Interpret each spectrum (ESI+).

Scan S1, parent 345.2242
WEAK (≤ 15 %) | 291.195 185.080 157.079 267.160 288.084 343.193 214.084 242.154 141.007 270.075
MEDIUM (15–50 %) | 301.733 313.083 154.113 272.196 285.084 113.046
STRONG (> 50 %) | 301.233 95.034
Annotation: Mass differences fit CO2 to 301.233. Low-mass fragments fit 95.034 C3H3N4+. Elutes at 2.9 min.

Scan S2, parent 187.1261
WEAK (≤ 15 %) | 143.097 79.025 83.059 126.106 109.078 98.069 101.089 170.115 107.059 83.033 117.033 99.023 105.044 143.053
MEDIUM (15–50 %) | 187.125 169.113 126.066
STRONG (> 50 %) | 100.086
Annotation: No annotation. Elutes at 3.2 min.

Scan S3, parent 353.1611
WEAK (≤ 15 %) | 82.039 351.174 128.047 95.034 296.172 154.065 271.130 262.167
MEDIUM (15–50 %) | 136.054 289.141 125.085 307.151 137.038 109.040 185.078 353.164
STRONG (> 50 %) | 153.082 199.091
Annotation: Low-mass fragments fit 109.040 C5H5N2O+, 95.034 C3H3N4+. Elutes at 2.9 min.

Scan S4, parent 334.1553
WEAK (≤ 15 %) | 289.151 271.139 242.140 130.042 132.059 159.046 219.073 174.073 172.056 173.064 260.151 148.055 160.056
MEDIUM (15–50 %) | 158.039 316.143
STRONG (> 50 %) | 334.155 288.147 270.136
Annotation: Tentative formulas, best first: C17H21FN3O3+ (59% of fragment height). Mass differences fit H2O to 316.143. Elutes at 3.2 min.

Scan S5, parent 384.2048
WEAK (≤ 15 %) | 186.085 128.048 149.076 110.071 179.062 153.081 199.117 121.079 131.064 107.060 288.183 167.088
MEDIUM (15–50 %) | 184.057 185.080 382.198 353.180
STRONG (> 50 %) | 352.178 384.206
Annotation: Mass differences fit CH4O to 352.178. Low-mass fragments fit 110.071 C5H8N3+, 107.060 C6H7N2+. Elutes at 3.3 min.

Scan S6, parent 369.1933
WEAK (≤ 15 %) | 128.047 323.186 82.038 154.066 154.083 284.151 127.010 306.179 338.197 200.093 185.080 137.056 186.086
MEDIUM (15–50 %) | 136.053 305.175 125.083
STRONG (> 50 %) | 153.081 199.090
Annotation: Mass differences fit CH2O2 to 323.186, CH2O2 + H2O to 305.175. Low-mass fragments fit 154.066 C11H8N+. Elutes at 3.1 min.

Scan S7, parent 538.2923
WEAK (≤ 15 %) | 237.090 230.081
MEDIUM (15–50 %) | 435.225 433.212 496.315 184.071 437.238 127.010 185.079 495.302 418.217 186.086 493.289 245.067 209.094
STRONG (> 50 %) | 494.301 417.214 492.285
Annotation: Mass differences fit CO2 to 494.301, CH2O2 to 492.285. Elutes at 3.6 min.

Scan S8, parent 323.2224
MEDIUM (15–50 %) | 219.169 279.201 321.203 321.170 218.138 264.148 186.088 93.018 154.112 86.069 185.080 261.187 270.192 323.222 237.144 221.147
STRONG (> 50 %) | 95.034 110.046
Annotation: Mass differences fit C3H9N to 264.148. Elutes at 2.9 min.

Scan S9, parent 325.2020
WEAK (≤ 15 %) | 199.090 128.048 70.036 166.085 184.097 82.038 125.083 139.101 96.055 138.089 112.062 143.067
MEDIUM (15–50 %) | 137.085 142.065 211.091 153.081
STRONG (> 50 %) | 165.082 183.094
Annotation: Low-mass fragments fit 142.065 C10H8N+, 96.055 C4H6N3+. Elutes at 3.1 min.

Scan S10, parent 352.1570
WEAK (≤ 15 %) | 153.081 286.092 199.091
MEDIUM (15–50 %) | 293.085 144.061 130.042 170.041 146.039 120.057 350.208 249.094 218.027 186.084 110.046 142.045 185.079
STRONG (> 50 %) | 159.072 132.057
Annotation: Unassigned. Elutes at 3.1 min.

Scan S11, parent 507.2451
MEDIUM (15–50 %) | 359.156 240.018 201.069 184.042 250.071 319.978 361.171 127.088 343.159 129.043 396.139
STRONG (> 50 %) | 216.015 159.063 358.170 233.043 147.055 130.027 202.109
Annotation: No annotation. Elutes at 3.0 min.

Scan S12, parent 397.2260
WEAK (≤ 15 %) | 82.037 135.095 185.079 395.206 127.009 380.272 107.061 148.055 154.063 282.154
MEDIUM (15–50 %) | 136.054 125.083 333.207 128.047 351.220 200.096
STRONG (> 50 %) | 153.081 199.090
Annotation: Mass differences fit CH2O2 to 351.220. Low-mass fragments fit 107.061 C6H7N2+. Elutes at 3.5 min.

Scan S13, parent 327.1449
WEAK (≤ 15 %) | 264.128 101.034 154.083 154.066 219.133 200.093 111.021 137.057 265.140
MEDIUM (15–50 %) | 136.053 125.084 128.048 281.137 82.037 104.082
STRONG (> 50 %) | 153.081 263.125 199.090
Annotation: Low-mass fragments fit 104.082 C3H10N3O+, 101.034 C3H5N2O2+. Elutes at 2.6 min.

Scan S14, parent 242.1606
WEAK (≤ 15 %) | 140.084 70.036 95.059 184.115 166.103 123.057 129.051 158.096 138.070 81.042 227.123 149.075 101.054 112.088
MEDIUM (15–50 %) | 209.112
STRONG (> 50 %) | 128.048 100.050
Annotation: Low-mass fragments fit 100.050 C3H6N3O+. Elutes at 2.8 min.

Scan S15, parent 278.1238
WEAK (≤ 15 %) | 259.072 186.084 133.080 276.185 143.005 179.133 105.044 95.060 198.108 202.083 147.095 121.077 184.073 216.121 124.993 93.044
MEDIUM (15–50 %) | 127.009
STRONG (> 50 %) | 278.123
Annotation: Low-mass fragments fit 95.060 C5H7N2+. Elutes at 3.4 min.

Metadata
Source: Lycoperdon nigrescens
Instrument: impact HD
Study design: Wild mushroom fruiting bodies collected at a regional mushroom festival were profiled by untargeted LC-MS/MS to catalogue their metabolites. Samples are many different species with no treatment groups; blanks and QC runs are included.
Material: mushroom fruiting body tissue
Extract: methanol
Setting: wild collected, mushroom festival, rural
Project: Mount Pisgah Mushrooms 2019 Samples
Tags: Mushrooms, Mount Pisgah
